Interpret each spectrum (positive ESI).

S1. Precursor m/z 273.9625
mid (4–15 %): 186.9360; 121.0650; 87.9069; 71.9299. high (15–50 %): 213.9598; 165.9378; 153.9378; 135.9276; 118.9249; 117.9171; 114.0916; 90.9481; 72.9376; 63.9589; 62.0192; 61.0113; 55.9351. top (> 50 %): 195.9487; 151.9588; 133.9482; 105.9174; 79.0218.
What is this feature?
Likely inorganic or metal-containing ion. (p = 0.80). Elutes at 1.4 min.

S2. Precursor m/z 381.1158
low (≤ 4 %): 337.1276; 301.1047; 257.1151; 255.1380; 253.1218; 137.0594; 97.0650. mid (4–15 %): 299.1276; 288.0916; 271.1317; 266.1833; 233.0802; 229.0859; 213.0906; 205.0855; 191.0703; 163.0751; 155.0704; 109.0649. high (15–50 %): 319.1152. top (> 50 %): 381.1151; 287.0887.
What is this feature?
Unknown. Elutes at 1.4 min.

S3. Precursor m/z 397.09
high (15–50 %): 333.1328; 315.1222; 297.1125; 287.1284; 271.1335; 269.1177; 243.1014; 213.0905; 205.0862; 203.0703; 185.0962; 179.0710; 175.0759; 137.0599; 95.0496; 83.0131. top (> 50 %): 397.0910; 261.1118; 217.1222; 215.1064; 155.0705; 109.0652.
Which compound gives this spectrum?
Reads as calcium adduct ion (CaC12H23NO11+). (p = 0.63). Elutes at 1.5 min.

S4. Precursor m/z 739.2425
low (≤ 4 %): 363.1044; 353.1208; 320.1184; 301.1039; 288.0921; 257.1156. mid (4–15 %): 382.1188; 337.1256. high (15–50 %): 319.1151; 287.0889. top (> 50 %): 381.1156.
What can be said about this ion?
Unassigned. Elutes at 1.5 min.

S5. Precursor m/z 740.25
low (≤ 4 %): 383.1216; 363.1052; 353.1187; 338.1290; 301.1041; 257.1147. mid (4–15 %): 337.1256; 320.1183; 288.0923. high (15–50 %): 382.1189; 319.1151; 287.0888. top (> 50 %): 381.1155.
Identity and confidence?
No annotation. Elutes at 1.5 min.

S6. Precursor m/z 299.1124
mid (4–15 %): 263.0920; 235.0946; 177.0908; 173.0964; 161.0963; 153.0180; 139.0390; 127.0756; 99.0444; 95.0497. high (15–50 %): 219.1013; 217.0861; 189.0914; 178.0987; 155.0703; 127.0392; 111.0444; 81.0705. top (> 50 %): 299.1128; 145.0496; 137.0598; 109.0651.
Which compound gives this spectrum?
By mass alone: 155.0703 C8H11O3+, 139.0390 C7H7O3+, 127.0756 C7H11O2+, 127.0392 C6H7O3+, 111.0444 C6H7O2+, 109.0651 C7H9O+, 99.0444 C5H7O2+, 95.0497 C6H7O+, 81.0705 C6H9+. Elutes at 1.5 min.

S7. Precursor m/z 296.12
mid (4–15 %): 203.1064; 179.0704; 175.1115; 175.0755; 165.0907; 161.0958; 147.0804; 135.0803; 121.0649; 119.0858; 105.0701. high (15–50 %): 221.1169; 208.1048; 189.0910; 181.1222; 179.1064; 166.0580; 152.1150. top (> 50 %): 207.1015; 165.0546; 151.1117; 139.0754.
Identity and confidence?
By mass alone: 105.0701 C8H9+. Elutes at 1.5 min.

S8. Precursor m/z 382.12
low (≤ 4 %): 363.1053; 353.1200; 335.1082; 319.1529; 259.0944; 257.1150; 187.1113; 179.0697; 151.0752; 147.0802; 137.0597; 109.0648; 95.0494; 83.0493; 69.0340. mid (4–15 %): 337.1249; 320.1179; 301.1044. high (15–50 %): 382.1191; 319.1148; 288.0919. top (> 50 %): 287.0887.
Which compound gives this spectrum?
Best ion formula, uncertain: C16H22NaO9+. The selected precursor is its M+1 isotope peak. (p = 0.73). Elutes at 1.5 min.

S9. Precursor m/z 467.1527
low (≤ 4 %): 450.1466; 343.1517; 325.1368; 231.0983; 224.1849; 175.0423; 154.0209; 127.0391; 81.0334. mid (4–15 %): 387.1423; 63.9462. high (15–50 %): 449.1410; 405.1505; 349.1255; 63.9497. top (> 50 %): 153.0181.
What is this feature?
No annotation. Elutes at 1.5 min.

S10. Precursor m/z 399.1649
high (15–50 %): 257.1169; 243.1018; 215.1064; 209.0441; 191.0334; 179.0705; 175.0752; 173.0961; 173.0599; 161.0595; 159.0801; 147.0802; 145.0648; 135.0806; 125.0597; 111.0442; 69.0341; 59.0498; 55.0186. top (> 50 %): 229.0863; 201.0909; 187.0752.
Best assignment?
By mass alone: 135.0806 C9H11O+, 125.0597 C7H9O2+, 111.0442 C6H7O2+, 69.0341 C4H5O+, 59.0498 C3H7O+, 55.0186 C3H3O+. Elutes at 1.5 min.

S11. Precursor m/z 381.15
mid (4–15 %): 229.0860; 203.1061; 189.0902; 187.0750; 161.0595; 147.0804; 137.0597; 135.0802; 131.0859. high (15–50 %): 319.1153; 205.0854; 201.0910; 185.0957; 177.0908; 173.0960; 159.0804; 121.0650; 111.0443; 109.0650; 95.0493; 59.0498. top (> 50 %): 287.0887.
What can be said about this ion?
By mass alone: 131.0859 C10H11+, 121.0650 C8H9O+, 111.0443 C6H7O2+, 109.0650 C7H9O+, 95.0493 C6H7O+, 59.0498 C3H7O+. Elutes at 1.5 min.

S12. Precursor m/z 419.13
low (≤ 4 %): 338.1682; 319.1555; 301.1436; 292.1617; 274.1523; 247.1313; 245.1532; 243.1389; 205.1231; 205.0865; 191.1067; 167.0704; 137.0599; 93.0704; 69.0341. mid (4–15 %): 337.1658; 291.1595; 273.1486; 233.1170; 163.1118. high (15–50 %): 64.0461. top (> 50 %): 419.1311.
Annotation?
By mass alone: 163.1118 C11H15O+, 93.0704 C7H9+, 69.0341 C4H5O+. Elutes at 1.5 min.

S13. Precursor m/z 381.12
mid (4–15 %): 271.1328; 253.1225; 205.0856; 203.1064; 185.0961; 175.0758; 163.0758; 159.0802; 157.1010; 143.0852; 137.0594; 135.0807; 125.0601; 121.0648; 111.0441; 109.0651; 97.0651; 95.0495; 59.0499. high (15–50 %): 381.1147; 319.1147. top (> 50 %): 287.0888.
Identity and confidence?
By mass alone: 157.1010 C12H13+, 143.0852 C11H11+, 135.0807 C9H11O+, 121.0648 C8H9O+, 111.0441 C6H7O2+, 109.0651 C7H9O+, 97.0651 C6H9O+, 95.0495 C6H7O+, 59.0499 C3H7O+. Elutes at 1.6 min.

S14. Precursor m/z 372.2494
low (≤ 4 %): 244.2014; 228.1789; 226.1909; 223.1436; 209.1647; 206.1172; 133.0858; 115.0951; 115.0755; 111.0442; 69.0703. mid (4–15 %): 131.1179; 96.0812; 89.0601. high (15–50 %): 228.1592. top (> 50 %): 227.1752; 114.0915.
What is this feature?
By mass alone: 131.1179 C6H15N2O+, 114.0915 C6H12NO+, 89.0601 C4H9O2+. Elutes at 1.6 min.

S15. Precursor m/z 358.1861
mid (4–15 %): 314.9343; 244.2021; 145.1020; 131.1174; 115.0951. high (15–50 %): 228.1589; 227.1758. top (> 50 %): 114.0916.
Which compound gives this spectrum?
By mass alone: 145.1020 C11H13+, 114.0916 C6H12NO+. Elutes at 1.6 min.

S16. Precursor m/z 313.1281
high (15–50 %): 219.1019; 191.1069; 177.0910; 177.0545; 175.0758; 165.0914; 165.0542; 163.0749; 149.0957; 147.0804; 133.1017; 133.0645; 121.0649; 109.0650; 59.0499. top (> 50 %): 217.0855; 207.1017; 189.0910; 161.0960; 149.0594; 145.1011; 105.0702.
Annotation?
By mass alone: 145.1011 C11H13+, 133.1017 C10H13+, 121.0649 C8H9O+, 109.0650 C7H9O+, 105.0702 C8H9+, 59.0499 C3H7O+. Elutes at 1.6 min.

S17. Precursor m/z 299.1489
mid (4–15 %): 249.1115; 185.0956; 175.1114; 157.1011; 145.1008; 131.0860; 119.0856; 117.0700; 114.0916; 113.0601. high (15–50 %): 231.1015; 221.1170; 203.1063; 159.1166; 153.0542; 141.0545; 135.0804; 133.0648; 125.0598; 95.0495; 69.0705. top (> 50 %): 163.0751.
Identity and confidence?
By mass alone: 159.1166 C12H15+, 145.1008 C11H13+, 131.0860 C10H11+, 125.0598 C7H9O2+, 119.0856 C9H11+, 117.0700 C9H9+, 114.0916 C6H12NO+, 113.0601 C6H9O2+, 95.0495 C6H7O+, 69.0705 C5H9+. Elutes at 1.6 min.

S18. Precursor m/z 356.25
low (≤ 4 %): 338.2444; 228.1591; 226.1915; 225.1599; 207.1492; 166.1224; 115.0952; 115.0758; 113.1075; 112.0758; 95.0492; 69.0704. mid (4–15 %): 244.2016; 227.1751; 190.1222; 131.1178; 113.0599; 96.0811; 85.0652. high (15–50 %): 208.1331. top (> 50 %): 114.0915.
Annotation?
By mass alone: 131.1178 C6H15N2O+, 114.0915 C6H12NO+, 113.0599 C6H9O2+, 96.0811 C6H10N+, 85.0652 C5H9O+. Elutes at 1.6 min.

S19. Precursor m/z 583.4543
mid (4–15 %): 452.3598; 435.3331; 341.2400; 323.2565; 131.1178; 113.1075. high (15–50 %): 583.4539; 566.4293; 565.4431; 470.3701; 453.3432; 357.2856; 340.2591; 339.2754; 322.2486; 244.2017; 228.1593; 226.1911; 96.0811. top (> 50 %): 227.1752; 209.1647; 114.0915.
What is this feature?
By mass alone: 131.1178 C6H15N2O+, 114.0915 C6H12NO+, 113.1075 C6H13N2+, 96.0811 C6H10N+. Elutes at 1.6 min.

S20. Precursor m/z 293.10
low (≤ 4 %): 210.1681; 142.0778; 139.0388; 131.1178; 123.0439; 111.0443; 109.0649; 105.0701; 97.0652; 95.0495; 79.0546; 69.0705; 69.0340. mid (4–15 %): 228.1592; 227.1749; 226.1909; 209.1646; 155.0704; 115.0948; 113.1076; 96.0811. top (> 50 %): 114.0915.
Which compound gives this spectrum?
By mass alone: 155.0704 C8H11O3+, 114.0915 C6H12NO+, 96.0811 C6H10N+. Elutes at 1.6 min.

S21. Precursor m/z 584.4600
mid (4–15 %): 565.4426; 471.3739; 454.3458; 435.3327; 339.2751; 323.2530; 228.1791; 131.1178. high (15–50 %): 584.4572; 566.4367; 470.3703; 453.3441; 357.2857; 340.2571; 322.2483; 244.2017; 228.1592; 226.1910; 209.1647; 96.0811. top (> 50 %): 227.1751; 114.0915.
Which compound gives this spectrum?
Best ion formula, uncertain: C30H59N6O5+. The selected precursor is its M+1 isotope peak. (p = 0.58). Elutes at 1.6 min.

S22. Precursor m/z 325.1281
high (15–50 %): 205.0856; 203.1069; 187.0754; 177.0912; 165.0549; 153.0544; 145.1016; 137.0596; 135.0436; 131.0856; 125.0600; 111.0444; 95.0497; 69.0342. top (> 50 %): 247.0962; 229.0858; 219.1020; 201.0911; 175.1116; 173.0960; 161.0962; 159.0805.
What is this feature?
By mass alone: 145.1016 C11H13+, 131.0856 C10H11+, 125.0600 C7H9O2+, 111.0444 C6H7O2+, 95.0497 C6H7O+, 69.0342 C4H5O+. Elutes at 1.7 min.

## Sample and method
Organism: Euphorbiaceae
Acquired on: Q-Exactive Plus
Preparation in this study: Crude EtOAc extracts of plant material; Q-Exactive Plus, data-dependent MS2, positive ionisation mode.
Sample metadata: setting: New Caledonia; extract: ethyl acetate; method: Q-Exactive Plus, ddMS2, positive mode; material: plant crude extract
Study: New Caledonian Euphorbiaceae part1
